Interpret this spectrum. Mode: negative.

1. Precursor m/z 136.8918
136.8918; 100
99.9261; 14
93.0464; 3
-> Reads as inorganic or metal-containing ion. A better scan would help confirm this. The spectrum may be mixed. It comes off at 819 s. Energy setting: 77.

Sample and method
MS platform: Thermo Orbitrap Exploris 240
Preparation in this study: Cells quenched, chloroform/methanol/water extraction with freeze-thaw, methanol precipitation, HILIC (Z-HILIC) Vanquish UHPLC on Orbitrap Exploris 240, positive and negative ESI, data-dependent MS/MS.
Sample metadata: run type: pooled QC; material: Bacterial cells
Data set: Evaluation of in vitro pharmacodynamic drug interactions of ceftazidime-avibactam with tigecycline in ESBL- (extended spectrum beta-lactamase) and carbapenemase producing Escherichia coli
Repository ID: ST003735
